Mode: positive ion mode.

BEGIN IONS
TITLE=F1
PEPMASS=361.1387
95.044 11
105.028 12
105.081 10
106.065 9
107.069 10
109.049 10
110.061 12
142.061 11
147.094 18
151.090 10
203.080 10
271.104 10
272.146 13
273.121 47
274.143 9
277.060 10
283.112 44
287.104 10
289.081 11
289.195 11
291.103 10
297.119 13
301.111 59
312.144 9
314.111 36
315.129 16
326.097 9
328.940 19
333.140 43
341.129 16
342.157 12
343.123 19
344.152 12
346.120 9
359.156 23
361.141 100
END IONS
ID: Neutral losses: H2O to 343.123, HF to 341.129, CO to 333.140, CH2O2 to 315.129. By mass alone: 107.069 C4H11O3+. No formula scored well. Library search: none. Retention 7.9 min.

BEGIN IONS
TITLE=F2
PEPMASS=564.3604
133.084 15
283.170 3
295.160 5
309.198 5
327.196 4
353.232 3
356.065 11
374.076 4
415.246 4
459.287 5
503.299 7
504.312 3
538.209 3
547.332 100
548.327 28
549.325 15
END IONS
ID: Tentative composition C24H54NO13+. Class: Organooxygen compounds. A better scan would help confirm this. Retention 8.3 min.
Peak assignments: 133.084: C6H13O3+; 503.299: C22H47O12+ (C2H7NO lost); 547.332: C24H51O13+ (NH3 lost); 548.327: C23H50NO13+ (CH4 lost)

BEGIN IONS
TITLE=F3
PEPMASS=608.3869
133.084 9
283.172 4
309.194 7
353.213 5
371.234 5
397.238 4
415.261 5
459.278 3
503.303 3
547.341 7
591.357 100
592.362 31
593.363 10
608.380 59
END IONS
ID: [M+NH4]+ of C26H54O14, probably HO-PEG13-OH, OCCOCCOCCOCCOCCOCCOCCOCCOCCOCCOCCOCCOCCO. Retention 8.6 min.
Structure candidates for C26H54O14 [M+NH4]+, most likely first: HO-PEG13-OH, OCCOCCOCCOCCOCCOCCOCCOCCOCCOCCOCCOCCOCCO 0.72; none of these 0.28
Peak assignments: 133.084: C6H13O3+ from *CCOCCOCCO; 283.172: C12H27O7+ from *OCCOCCOCCOCCOCCOCCO; 591.357: C26H55O14+ (NH3 lost); 608.380: precursor

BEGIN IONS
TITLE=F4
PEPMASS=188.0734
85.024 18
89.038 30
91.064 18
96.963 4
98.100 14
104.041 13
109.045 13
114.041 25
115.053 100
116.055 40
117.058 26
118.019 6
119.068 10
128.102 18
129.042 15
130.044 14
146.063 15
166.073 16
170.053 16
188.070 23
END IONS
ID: Neutral losses: C2H2O to 146.063. By mass alone: 119.068 C5H11O3+. No formula scored well. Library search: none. Retention 7.6 min.

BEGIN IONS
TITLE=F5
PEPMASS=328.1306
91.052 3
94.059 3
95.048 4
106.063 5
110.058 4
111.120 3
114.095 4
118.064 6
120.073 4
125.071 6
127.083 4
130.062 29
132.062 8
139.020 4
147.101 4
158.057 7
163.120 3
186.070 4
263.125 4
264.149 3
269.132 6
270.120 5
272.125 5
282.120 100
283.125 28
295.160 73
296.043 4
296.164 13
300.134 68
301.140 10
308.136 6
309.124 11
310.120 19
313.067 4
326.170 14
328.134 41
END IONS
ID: Neutral losses: H2O to 310.120, CO to 300.134. No formula scored well. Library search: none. Retention 8.1 min.

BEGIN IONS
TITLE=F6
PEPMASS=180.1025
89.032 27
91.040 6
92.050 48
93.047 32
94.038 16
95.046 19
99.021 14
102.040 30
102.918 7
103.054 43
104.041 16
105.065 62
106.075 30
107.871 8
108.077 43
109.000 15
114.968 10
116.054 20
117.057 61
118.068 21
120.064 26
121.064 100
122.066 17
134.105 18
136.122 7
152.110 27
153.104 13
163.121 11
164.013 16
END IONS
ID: Ion C10H14NO2+, likely [M+H]+ of C10H13NO2; structure open. Some main peaks are unassigned, so the spectrum may be mixed. Retention 8.1 min.

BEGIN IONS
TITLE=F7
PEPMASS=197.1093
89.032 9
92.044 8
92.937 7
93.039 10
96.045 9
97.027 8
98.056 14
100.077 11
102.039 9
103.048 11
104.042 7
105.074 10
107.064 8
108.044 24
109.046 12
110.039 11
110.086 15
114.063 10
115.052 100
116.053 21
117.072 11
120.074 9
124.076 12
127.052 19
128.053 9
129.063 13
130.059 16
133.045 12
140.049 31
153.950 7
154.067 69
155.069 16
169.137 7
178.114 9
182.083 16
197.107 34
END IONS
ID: Tentative composition C13H13N2+. Some main peaks are unassigned, so the spectrum may be mixed. Retention 7.9 min.

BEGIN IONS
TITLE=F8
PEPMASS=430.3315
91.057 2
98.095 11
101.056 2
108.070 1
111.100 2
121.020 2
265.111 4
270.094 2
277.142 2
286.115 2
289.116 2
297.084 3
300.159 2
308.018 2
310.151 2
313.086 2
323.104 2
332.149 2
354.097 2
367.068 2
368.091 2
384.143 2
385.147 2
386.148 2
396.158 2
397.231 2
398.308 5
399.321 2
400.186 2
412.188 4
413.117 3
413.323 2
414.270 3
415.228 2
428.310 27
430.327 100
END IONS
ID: Tentative composition C27H44NO3+. Retention 8.1 min.

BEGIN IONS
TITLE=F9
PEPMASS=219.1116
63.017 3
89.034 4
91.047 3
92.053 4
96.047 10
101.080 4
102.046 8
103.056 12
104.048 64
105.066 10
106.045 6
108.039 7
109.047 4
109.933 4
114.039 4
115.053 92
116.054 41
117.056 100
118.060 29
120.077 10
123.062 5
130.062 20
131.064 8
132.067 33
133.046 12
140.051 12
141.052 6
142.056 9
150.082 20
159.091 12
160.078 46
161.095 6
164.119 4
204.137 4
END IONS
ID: Ion C12H15N2O2+, likely [M+H]+ of C12H14N2O2; structure open. Retention 7.4 min.
Structure candidates for C12H14N2O2 [M+H]+, most likely first: N-Acetylserotonin, CC(=O)NCCc1c[nH]c2ccc(O)cc12 0.22; alpha-Methyl-DL-tryptophan, CC(N)(Cc1c[nH]c2ccccc12)C(=O)O 0.03; none of these 0.75
Peak assignments: 104.048: C7H6N+ (C5H9NO2 lost); 105.066: C3H9N2O2+ (C9H6 lost); 115.053: C9H7+ (C3H8N2O2 lost); 159.091: C10H11N2+ (C2H4O2 lost); 161.095: C11H13O+ (CH2N2O lost)

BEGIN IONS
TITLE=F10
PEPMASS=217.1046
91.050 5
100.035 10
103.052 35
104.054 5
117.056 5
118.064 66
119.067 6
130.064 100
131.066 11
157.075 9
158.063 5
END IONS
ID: Candidate ion formulas, none certain: C10H17O5+, score 0.13. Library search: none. Retention 8.8 min.

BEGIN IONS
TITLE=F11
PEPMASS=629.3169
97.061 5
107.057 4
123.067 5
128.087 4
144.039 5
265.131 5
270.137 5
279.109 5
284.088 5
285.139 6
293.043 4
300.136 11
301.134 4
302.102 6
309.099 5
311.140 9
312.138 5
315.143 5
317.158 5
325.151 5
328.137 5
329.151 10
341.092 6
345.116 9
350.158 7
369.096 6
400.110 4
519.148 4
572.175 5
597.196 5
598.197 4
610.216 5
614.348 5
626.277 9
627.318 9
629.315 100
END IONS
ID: Tentative composition C26H54KO14+. Another ion of the same compound would help confirm this. Retention 8.6 min.

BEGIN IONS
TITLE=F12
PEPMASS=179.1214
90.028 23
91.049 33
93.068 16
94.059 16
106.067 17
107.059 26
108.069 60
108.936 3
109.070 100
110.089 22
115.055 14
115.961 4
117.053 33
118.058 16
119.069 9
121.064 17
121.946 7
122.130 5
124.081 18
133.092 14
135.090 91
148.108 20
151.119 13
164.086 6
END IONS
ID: No formula scored well. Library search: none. Retention 8.6 min.

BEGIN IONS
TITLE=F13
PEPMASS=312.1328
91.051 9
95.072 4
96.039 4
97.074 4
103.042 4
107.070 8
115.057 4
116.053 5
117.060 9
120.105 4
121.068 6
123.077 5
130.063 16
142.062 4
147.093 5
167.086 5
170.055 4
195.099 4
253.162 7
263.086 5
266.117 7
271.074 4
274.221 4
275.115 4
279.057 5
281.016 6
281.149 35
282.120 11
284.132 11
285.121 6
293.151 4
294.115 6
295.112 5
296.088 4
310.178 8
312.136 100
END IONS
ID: Neutral losses: HCN to 285.121, CH2O to 282.120. No formula scored well. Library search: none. Retention 8.7 min.

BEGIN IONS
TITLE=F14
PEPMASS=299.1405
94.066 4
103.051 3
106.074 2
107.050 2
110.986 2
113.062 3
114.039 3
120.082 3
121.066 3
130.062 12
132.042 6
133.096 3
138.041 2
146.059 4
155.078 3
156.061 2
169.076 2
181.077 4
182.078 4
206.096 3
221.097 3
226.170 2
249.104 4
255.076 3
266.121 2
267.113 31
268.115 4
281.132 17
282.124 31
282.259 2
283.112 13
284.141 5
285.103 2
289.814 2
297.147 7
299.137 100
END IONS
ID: Tentative composition C17H19N2O3+. A better scan would help confirm this. Retention 8.0 min.

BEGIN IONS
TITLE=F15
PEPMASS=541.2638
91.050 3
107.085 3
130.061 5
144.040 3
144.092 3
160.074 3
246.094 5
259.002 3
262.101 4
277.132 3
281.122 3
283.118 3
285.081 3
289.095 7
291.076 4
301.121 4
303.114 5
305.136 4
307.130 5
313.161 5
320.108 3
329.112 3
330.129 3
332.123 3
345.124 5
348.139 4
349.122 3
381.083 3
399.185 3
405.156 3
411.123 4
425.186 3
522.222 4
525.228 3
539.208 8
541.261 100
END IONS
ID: Ion formula C22H46KO12+; adduct and structure open. Another ion of the same compound would help confirm this. Retention 8.0 min.

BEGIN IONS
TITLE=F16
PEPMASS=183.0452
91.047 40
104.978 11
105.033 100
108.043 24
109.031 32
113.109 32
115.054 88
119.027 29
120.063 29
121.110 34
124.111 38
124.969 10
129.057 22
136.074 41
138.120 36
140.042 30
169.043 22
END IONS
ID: No formula scored well. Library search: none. Retention 7.8 min.

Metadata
Organism: Bacteria (unidentified marine isolate)
Mass spectrometer: micrOTOF-Q II
Sample metadata: method: C18 reverse phase, ESI positive, micrOTOF-Q II; insecticidal activity class: C; extract: ethyl acetate; material: bacterial culture extract; medium: A1 liquid medium
Dataset: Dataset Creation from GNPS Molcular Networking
